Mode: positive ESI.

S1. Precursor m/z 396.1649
[54.0493] 4,
[132.9408] 5,
[176.1068] 28 C11H14NO+,
[188.1073] 6 C12H14NO+,
[204.1019] 40 C12H14NO2+ loss of C7H12O6,
[205.1068] 5,
[216.1295] 4,
[222.1122] 27 C12H16NO3+ loss of C7H10O5,
[232.0961] 9 C13H14NO3+ loss of C6H12O5,
[250.1093] 8,
[350.1233] 31 C17H20NO7+ loss of C2H6O,
[364.1404] 34 C18H22NO7+ loss of CH4O,
[378.1556] 7 C19H24NO7+ loss of H2O,
[396.1647] 100 C19H26NO8+ precursor
-> The ion is C19H26NO8+. A better scan would help confirm this. Observed at 214 s.

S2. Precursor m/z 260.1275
[71.0898] 4,
[105.0383] 5,
[149.0237] 8 C8H5O3+ loss of C7H13N,
[200.1072] 28 C13H14NO+ loss of C2H4O2,
[228.1020] 10 C14H14NO2+ loss of CH4O,
[260.1277] 100 C15H18NO3+ precursor
-> Likely formula C15H17NO3 ([M+H]+, ion C15H18NO3+). Observed at 214 s.

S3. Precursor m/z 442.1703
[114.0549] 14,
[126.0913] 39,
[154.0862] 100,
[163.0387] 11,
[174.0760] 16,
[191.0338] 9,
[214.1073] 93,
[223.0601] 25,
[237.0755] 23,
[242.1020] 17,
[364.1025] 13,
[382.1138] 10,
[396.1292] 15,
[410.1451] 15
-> Mass differences fit CH4O to 410.1451, C2H6O to 396.1292. Candidate ion formulas, none certain: C20H28NO10+, score 0.87. Under C20H28NO10+: peaks explained: 410.1451 C19H24NO9+, 396.1292 C18H22NO9+, 382.1138 C17H20NO9+, 364.1025 C17H18NO8+, 242.1020 C11H16NO5+, 237.0755 C12H13O5+, 223.0601 C11H11O5+, 214.1073 C10H16NO4+, 191.0338 C10H7O4+, 174.0760 C7H12NO4+, 163.0387 C9H7O3+, 154.0862 C8H12NO2+, 126.0913 C7H12NO+, 114.0549 C5H8NO2+. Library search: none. Observed at 215 s.

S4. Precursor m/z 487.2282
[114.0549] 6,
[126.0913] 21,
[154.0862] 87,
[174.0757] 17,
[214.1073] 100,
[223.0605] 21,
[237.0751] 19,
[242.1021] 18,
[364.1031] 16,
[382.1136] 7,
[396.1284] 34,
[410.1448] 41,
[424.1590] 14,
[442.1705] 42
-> Mass differences fit C2H7N to 442.1705. By mass alone: 114.0549 C5H8NO2+. Formula: undetermined. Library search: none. Observed at 217 s.

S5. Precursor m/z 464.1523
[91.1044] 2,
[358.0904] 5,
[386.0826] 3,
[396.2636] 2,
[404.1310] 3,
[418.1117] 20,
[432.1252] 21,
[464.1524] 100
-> Mass differences fit CH4O to 432.1252, C2H6O to 418.1117, C2H4O2 to 404.1310. Candidate ion formulas, none certain: C20H27NNaO10+, score 0.29; C26H26NO5S+, score 0.15. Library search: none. Observed at 217 s.

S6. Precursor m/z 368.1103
[350.0999] 50 C18H17NNaO5+ loss of H2O,
[351.1034] 5,
[368.1106] 100 C18H19NNaO6+ precursor
-> Likely formula C18H19NO6 ([M+Na]+, ion C18H19NNaO6+). This ion alone may not settle the call. Observed at 222 s.

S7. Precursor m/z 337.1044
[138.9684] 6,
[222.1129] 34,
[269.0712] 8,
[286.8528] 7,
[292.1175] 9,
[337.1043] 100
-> Ion formula probably C18H18NaO5+. This ion alone may not settle the call. Observed at 224 s.

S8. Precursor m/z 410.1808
[178.0861] 38 C10H12NO2+,
[204.1018] 44 C12H14NO2+,
[228.1020] 27 C14H14NO2+ loss of C6H14O6,
[237.1357] 21 C13H19NO3+•,
[256.0966] 20,
[272.0912] 22,
[300.0862] 40,
[304.1172] 23 C16H18NO5+ loss of C4H10O3,
[318.1334] 18 C17H20NO5+ loss of C3H8O3,
[332.1122] 26 C17H18NO6+ loss of C3H10O2,
[346.1283] 25 C18H20NO6+ loss of C2H8O2,
[350.1599] 100 C18H24NO6+ loss of C2H4O2,
[378.1547] 42 C19H24NO7+ loss of CH4O,
[382.1859] 63 C19H28NO7+ loss of CO
-> Likely formula C20H27NO8 ([M+H]+, ion C20H28NO8+). Observed at 225 s.

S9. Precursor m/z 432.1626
[188.1067] 11 C12H14NO+,
[204.1020] 41 C12H14NO2+,
[218.1177] 9 C13H16NO2+,
[222.1126] 23 C12H16NO3+,
[236.1277] 11 C13H18NO3+ loss of C7H9NaO5,
[249.0368] 8 C10H10NaO6+ loss of C10H17NO2,
[309.0970] 7 C15H17O7+ loss of C5H10NNaO,
[323.1115] 6,
[332.1480] 6,
[341.1239] 7 C16H21O8+ loss of C4H6NNa,
[354.1310] 9 C18H21NNaO5+ loss of C2H6O3,
[400.1366] 100 C19H23NNaO7+ loss of CH4O,
[401.1405] 14,
[432.1631] 23 C20H27NNaO8+ precursor
-> Likely formula C20H27NO8 ([M+Na]+, ion C20H27NNaO8+). This ion alone may not settle the call. Observed at 225 s.

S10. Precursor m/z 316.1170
[77.0835] 6,
[102.0918] 7 C5H12NO+,
[105.0334] 14 C7H5O+,
[119.0495] 6 C8H7O+ loss of C9H11NO4,
[145.0220] 5,
[149.0598] 100 C9H9O2+ loss of C8H9NO3,
[150.0629] 9,
[196.7747] 6,
[284.0911] 72 C16H14NO4+ loss of CH4O,
[285.0963] 6,
[302.1010] 57 C16H16NO5+ loss of CH2
-> Likely formula C17H17NO5 ([M+H]+, ion C17H18NO5+). Observed at 225 s.

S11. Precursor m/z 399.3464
[57.0702] 16 C4H9+,
[59.0495] 5 C3H7O+,
[71.0859] 26 C5H11+,
[85.1013] 16 C6H13+,
[101.0598] 16 C5H9O2+,
[101.0962] 6 C6H13O+,
[111.0439] 16 C6H7O2+,
[115.0751] 7 C6H11O2+,
[129.0544] 20 C6H9O3+,
[147.0654] 17 C6H11O4+,
[199.0723] 5,
[310.1045] 15,
[332.1485] 5,
[368.1105] 100
-> Ion formula probably C24H47O4+. Class: Fatty Acyls. Observed at 229 s.
Candidates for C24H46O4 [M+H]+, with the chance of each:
  0.07 Dilauroyl peroxide, CCCCCCCCCCCC(=O)OOC(=O)CCCCCCCCCCC
  0.05 bis(7-methyloctyl) hexanedioate, CC(C)CCCCCCOC(=O)CCCCC(=O)OCCCCCCC(C)C
  0.03 bis(2-ethylheptyl) hexanedioate, CCCCCC(CC)COC(=O)CCCCC(=O)OCC(CC)CCCCC (in silico)
  0.85 something else

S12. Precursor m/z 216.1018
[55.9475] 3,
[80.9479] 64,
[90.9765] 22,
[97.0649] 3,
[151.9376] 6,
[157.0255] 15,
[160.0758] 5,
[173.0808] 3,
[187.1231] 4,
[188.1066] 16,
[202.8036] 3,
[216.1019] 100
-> Ion formula probably C13H14NO2+. This spectrum alone may not be enough to confirm it. Observed at 230 s.

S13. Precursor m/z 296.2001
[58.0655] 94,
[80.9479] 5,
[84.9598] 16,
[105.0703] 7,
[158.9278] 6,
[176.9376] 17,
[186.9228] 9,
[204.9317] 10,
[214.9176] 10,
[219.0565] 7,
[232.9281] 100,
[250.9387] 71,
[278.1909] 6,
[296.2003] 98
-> By mass alone: 105.0703 C8H9+, 58.0655 C3H8N+. Formula: undetermined. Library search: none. Observed at 231 s.

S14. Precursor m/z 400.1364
[57.0704] 10 C4H9+,
[101.0599] 9 C5H9O2+,
[129.0546] 10 C6H9O3+,
[147.0653] 10 C6H11O4+,
[185.0418] 37 C6H10NaO5+,
[188.1072] 9 C12H14NO+,
[216.1020] 100 C13H14NO2+ loss of C6H9NaO5,
[217.1061] 11,
[226.0840] 8 C12H13NNaO2+ loss of C7H10O5,
[238.0840] 9 C13H13NNaO2+ loss of C6H10O5,
[239.0912] 21 C12H15O5+ loss of C7H8NNaO2,
[310.1040] 9 C16H17NNaO4+ loss of C3H6O3,
[368.1107] 46 C18H19NNaO6+ loss of CH4O,
[400.1367] 28 C19H23NNaO7+ precursor
-> Likely formula C19H23NO7 ([M+Na]+, ion C19H23NNaO7+). Observed at 231 s.

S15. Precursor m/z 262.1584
[70.0654] 7 C4H8N+ loss of C15H12,
[90.9766] 100,
[149.0239] 6,
[181.9419] 4,
[216.0930] 14 C17H12+•,
[219.1172] 67 C17H15+ loss of C2H5N,
[220.9363] 5,
[231.1166] 32 C18H15+ loss of CH5N,
[262.1615] 34 C19H20N+ precursor
-> The ion is C19H20N+. Observed at 235 s.

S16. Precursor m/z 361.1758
[51.0366] 3,
[60.0442] 3,
[73.9914] 4,
[76.9064] 3,
[163.0752] 4 C10H11O2+ loss of C9H14N2O3,
[204.7985] 4,
[220.8232] 4,
[284.0912] 87 C16H14NO4+ loss of C3H11NO,
[285.0958] 5,
[301.0898] 24,
[302.1020] 100 C16H16NO5+ loss of C3H9N,
[303.1031] 6,
[316.1156] 28
-> Ion formula probably C19H25N2O5+. Observed at 236 s.

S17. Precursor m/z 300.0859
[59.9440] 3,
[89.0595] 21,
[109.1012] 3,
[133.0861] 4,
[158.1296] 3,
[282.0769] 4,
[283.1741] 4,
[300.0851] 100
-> Ion formula probably C16H14NO5+. This spectrum alone may not be enough to confirm it. Observed at 237 s.

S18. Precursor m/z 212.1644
[69.0702] 37 C5H9+ loss of C7H13NO2,
[81.0700] 33 C6H9+ loss of C6H13NO2,
[83.0855] 52 C6H11+ loss of C6H11NO2,
[84.9597] 27,
[88.0757] 45 C4H10NO+ loss of C8H12O,
[88.9528] 81,
[93.0698] 34 C7H9+ loss of C5H13NO2,
[107.0854] 18 C8H11+ loss of C4H11NO2,
[121.1013] 30 C9H13+ loss of C3H9NO2,
[147.9895] 36,
[149.1325] 87 C11H17+ loss of CH5NO2,
[166.1589] 83 C11H20N+ loss of CH2O2,
[167.1434] 17 C11H19O+ loss of CH3NO,
[212.1647] 100 C12H22NO2+ precursor
-> Ion formula probably C12H22NO2+. Observed at 240 s.

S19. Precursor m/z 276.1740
[58.0656] 73 C3H8N+,
[84.0809] 39 C5H10N+ loss of C15H12,
[84.9598] 2,
[117.9985] 2,
[157.0495] 3,
[211.9847] 2,
[216.0929] 4,
[229.9280] 3,
[231.1176] 4 C18H15+ loss of C2H7N,
[235.1711] 3,
[276.1743] 100 C20H22N+ precursor
-> Tentatively cyclobenzaprine, CN(C)CCC=C1c2ccccc2C=Cc2ccccc21 (C20H21N, [M+H]+). Class: Dibenzocycloheptenes. Observed at 241 s.
Candidates, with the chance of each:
  0.54 cyclobenzaprine, CN(C)CCC=C1c2ccccc2C=Cc2ccccc21 as [M+H]+
  0.12 E-10-Hydroxyamitriptyline, CN(C)CCC=C1c2ccccc2CC(O)c2ccccc21 as [M+H-H2O]+
  0.34 something else

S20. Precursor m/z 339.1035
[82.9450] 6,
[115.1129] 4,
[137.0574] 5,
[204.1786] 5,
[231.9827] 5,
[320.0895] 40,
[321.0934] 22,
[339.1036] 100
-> Mass differences fit H2O to 321.0934. By mass alone: 115.1129 C7H15O+. Formula: undetermined. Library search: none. Observed at 241 s.

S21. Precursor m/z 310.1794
[58.0655] 22 C3H8N+,
[88.0757] 100 C4H10NO+,
[108.0443] 6 C6H6NO+,
[156.0112] 13,
[156.0767] 12,
[193.1006] 4 C15H13+ loss of C5H11NO2,
[245.1030] 4,
[282.0753] 5
-> Ion formula probably C20H24NO2+. Observed at 241 s.

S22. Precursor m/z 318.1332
[163.0990] 5,
[228.1014] 12 C14H14NO2+ loss of C3H6O3,
[272.0913] 40 C15H14NO4+ loss of C2H6O,
[285.0945] 4,
[290.0695] 4,
[290.1020] 100 C15H16NO5+ loss of C2H4,
[291.1042] 4,
[303.1077] 3,
[318.1336] 38 C17H20NO5+ precursor
-> Likely formula C17H19NO5 ([M+H]+, ion C17H20NO5+). Observed at 242 s.

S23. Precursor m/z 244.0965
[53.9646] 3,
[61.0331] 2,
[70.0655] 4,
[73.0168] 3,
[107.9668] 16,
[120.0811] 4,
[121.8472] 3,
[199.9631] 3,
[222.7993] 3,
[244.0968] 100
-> By mass alone: 120.0811 C8H10N+, 70.0655 C4H8N+. Commonly read as 120.0811 (phenylalanine immonium), 70.0655 (proline immonium), though other structures fit. Formula: undetermined. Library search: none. Observed at 242 s.

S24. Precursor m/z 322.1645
[89.9938] 6,
[93.0539] 6 C3H9O3+,
[164.1074] 7 C10H14NO+ loss of C7H10O4,
[192.1020] 28 C11H14NO2+ loss of C6H10O3,
[214.7693] 8,
[216.1026] 44 C13H14NO2+ loss of C4H10O3,
[217.1095] 12 C13H15NO2+•,
[244.0965] 64 C14H14NO3+ loss of C3H10O2,
[248.1259] 12,
[260.8243] 7,
[290.1385] 34 C16H20NO4+ loss of CH4O,
[308.9465] 6,
[322.1648] 100 C17H24NO5+ precursor
-> Ion formula probably C17H24NO5+. Observed at 242 s.

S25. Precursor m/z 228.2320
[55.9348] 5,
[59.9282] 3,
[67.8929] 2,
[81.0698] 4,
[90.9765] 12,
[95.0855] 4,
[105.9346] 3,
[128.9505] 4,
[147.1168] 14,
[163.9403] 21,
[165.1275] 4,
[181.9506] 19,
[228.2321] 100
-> Ion formula probably C14H30NO+. This spectrum alone may not be enough to confirm it. Observed at 243 s.

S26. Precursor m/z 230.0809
[84.9184] 3,
[121.1011] 3,
[146.0604] 4 C9H8NO+ loss of C4H4O2,
[148.0868] 6,
[159.9217] 4,
[174.0914] 22 C11H12NO+ loss of C2O2,
[202.0863] 17 C12H12NO2+ loss of CO,
[230.0811] 100 C13H12NO3+ precursor
-> Ion formula probably C13H12NO3+. Observed at 248 s.
Candidates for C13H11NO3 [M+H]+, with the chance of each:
  0.20 6-ethyl-3aH-furo[2,3-b]quinoline-3,4-dione, CCc1ccc2c(c1)C(=O)C1C(=O)COC1=N2
  0.10 Bruceolline H, CC1(C)C(=O)C(=O)c2c1[nH]c1cc(O)ccc21
  0.08 COc1ccc(-c2noc3c2C(=O)CC3)cc1
  0.62 something else

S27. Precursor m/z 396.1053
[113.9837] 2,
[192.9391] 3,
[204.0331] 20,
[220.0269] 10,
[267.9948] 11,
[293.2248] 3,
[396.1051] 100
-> Ion formula probably C19H19NNaO7+. This ion alone may not settle the call. Observed at 248 s.

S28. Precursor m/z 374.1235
[90.9766] 8,
[286.0708] 14 C15H12NO5+ loss of C4H8O2,
[300.0849] 26 C16H14NO5+ loss of C3H6O2,
[314.0653] 72 C16H12NO6+ loss of C3H8O,
[314.1021] 27 C17H16NO5+ loss of C2H4O2,
[315.0680] 3,
[318.0972] 14 C16H16NO6+ loss of C3H4O,
[328.0827] 4,
[346.0921] 100 C17H16NO7+ loss of C2H4,
[346.1321] 4,
[347.0938] 5
-> Ion formula probably C19H20NO7+. Observed at 248 s.

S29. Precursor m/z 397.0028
[169.0633] 7,
[180.0315] 8,
[204.0324] 97,
[205.0367] 5,
[206.0476] 9,
[220.0272] 100 C10H7ClN3O+ loss of C4H4ClN3OS,
[249.2776] 4,
[267.9935] 73,
[310.0264] 4 C12H10Cl2N5O+ loss of C2HNOS,
[327.8750] 4,
[390.1079] 4,
[397.0034] 39 C14H11Cl2N6O2S+ precursor
-> Likely formula C14H10Cl2N6O2S ([M+H]+, ion C14H11Cl2N6O2S+). Class: Benzene and substituted derivatives. Observed at 250 s.

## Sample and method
Acquired on: Q Exactive
Run type: standard
Material: standard mix
Method: C18 RP UHPLC positive, Q Exactive
Dataset: Neurogerm Core buffer-stored samples.
Keywords: GNPS, Metabolomics, Stool, Feces, Buffered, Optimization
